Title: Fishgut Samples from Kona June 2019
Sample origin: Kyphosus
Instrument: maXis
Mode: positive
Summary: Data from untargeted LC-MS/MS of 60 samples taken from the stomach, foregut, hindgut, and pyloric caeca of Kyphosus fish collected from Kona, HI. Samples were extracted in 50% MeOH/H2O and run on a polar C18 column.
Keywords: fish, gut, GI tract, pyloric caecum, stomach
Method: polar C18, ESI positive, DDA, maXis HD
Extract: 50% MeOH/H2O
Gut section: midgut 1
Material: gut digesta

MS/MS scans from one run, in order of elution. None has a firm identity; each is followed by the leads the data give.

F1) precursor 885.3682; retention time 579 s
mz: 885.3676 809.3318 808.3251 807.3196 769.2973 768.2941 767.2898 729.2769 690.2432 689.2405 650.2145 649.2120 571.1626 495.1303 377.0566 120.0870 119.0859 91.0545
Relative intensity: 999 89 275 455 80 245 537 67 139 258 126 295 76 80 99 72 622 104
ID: Mass differences fit C6H6 to 807.3196. Small ions: 119.0859 C9H11+, 91.0545 C7H7+.

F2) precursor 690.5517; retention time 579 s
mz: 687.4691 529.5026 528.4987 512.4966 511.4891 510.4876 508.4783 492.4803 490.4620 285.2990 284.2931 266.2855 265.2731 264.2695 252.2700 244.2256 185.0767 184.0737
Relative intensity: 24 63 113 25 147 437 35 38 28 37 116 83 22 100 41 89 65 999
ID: Mass differences fit C6H10O5 to 528.4987, C6H12O6 to 510.4876.

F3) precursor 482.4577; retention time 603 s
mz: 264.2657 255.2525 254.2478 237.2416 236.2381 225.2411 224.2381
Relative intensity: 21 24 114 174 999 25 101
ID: Probably Cer 30:1;O2, C30H59NO3, as [M+H]+.
Peak assignments: 224.2381 C15H30N+; 236.2381 C16H30N+; 254.2478 C16H32NO+

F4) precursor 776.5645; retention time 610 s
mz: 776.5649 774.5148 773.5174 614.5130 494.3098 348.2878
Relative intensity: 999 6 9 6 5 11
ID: Probably HexCer 37:3;O3, C43H79NO9, as [M+Na]+.
Peak assignments: 348.2878 C20H39NNaO2+; 494.3098 C25H45NNaO7+; 614.5130 C37H69NNaO4+ (loss of C6H10O5); 776.5649 precursor

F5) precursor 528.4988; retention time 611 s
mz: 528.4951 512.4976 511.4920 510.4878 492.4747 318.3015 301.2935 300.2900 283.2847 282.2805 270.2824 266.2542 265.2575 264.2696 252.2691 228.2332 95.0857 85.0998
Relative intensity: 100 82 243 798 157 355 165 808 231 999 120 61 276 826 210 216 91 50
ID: A weak lead: Cer 32:0;O3, C32H65NO4, [M+H]+.
Peak assignments: 95.0857 C7H11+; 228.2332 C14H30NO+; 252.2691 C17H34N+; 264.2696 C18H34N+; 282.2805 C18H36NO+; 300.2900 C18H38NO2+; 318.3015 C18H40NO3+; 510.4878 C32H64NO3+ (loss of H2O); 528.4951 precursor

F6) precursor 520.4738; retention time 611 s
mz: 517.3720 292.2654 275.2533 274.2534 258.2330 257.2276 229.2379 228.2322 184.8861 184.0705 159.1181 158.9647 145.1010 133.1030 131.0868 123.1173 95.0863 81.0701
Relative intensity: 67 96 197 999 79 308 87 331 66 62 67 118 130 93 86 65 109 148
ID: Likely formula C33H61NO3 ([M+H]+, ion C33H62NO3+).
Peak assignments: 81.0701 C6H9+; 95.0863 C7H11+; 123.1173 C9H15+; 131.0868 C10H11+; 145.1010 C11H13+; 159.1181 C12H15+; 228.2322 C14H30NO+; 257.2276 C19H29+; 274.2534 C19H32N+; 292.2654 C19H34NO+

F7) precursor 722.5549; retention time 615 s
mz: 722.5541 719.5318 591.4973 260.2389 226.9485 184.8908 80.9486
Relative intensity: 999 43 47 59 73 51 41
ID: Best ion formula, uncertain: C40H77NNaO8+. A better scan would help confirm this.

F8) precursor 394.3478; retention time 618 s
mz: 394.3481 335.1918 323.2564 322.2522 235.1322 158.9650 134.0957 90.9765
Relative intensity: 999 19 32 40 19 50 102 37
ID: Best ion formula, uncertain: C28H44N+. A better scan would help confirm this.

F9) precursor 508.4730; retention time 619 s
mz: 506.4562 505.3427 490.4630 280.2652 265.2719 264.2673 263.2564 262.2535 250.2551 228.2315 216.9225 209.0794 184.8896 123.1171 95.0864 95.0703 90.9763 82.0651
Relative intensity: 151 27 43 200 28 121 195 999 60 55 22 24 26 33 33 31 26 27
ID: A weak lead: Cer 32:2;O2, C32H61NO3, [M+H]+.
Peak assignments: 262.2535 C18H32N+; 280.2652 C18H34NO+; 490.4630 C32H60NO2+ (loss of H2O)

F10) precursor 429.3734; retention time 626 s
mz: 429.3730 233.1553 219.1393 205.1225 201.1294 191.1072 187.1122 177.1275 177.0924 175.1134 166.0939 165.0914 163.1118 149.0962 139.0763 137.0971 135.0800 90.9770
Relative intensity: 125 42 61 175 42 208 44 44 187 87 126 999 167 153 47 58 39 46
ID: Likely formula C29H48O2 ([M+H]+, ion C29H49O2+). Class: Prenol lipids.
Peak assignments: 137.0971 C9H13O+; 139.0763 C8H11O2+; 149.0962 C10H13O+; 163.1118 C11H15O+; 165.0914 C10H13O2+; 177.1275 C12H17O+; 187.1122 C13H15O+; 191.1072 C12H15O2+; 205.1225 C13H17O2+; 219.1393 C14H19O2+; 429.3730 precursor
Possible structures for C29H48O2 [M+H]+ (probability): C=C(C)CCCC(C)CCCC(C)CCCC1(C)CCc2c(C)c(O)c(C)c(C)c2O1 0.30; C=C(C)C(CCC(C)CCCC(C)C)CCC1(C)CCc2c(C)c(O)c(C)c(C)c2O1 0.03; something else 0.67

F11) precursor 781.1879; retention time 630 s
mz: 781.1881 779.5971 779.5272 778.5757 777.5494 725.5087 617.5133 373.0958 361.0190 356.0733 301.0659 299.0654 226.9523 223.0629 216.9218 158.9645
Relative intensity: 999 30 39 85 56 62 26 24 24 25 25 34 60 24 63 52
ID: Likely siloxane background ion. A better scan would help confirm this.

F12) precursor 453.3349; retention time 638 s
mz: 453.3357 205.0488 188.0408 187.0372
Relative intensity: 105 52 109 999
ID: Best ion formula, uncertain: C28H46NaO3+.
Peak assignments: 187.0372 C9H8NaO3+; 453.3357 precursor
Possible structures for C28H46O3 [M+Na]+ (probability): Cc1c(O)cc2c(c1C=O)OC(C)(CCCC(C)CCCC(C)CCCC(C)C)CC2 0.11; Cc1cc(O)c(C=O)c2c1OC(C)(CCCC(C)CCCC(C)CCCC(C)C)CC2 0.10; CC(=O)c1c(O)ccc2c1OC(C)(CCCC(C)CCCC(C)CCCC(C)C)CC2 0.06; CC(=O)c1cc2c(cc1O)OC(C)(CCCC(C)CCCC(C)CCCC(C)C)CC2 0.04; something else 0.69

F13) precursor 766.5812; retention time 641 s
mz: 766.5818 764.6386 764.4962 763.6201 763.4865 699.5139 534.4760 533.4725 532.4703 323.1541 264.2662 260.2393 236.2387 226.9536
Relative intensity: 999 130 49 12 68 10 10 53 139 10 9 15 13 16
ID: The ion is C42H81NNaO9+. This ion alone may not settle the call.

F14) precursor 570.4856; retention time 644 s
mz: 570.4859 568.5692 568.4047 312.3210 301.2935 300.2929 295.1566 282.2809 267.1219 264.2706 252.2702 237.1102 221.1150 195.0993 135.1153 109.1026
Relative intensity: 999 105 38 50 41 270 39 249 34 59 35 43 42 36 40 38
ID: The ion is C35H65NNaO3+. This ion alone may not settle the call.

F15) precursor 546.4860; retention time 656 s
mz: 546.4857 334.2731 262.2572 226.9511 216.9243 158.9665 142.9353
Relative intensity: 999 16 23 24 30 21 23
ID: The ion is C33H65NNaO3+. This ion alone may not settle the call.

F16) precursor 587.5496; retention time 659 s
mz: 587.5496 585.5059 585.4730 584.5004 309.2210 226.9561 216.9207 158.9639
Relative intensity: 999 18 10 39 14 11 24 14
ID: Likely inorganic or metal-containing ion. A better scan would help confirm this.

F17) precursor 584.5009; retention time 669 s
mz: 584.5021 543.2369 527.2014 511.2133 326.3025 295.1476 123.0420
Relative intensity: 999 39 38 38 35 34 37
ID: The ion is C36H67NNaO3+. This ion alone may not settle the call.

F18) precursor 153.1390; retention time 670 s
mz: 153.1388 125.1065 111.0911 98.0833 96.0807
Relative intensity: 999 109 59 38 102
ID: The ion is C9H17N2+. Class: Azepanes. A better scan would help confirm this.
Peak assignments: 96.0807 C6H10N+ (loss of C3H7N); 111.0911 C6H11N2+ (loss of C3H6); 153.1388 precursor

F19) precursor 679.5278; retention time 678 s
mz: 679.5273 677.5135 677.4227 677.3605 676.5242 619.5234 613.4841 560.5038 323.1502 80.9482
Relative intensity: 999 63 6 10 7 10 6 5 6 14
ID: Likely inorganic or metal-containing ion.

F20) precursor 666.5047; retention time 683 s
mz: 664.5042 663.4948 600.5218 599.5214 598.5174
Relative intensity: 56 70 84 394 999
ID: Likely inorganic or metal-containing ion. A better scan would help confirm this.

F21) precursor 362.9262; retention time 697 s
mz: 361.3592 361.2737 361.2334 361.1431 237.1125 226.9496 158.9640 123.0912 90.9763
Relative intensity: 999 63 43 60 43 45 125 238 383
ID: Reads as salt cluster ion (C5H5O10Na6+). A better scan would help confirm this.

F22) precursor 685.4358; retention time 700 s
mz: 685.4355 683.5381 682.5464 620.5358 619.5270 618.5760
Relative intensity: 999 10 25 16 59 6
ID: The ion is C42H63NaO4P+. This ion alone may not settle the call.

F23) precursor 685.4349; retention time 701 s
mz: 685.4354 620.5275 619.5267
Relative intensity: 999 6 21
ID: The ion is C42H63NaO4P+. This ion alone may not settle the call.

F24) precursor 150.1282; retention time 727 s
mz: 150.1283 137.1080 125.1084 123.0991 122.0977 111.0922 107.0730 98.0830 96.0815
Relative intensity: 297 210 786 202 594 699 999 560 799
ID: The ion is C10H16N+. A better scan would help confirm this.

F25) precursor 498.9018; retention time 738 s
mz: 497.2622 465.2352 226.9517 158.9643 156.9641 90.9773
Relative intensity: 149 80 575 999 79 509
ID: Reads as salt cluster ion (C7H3O10F6Na6+).
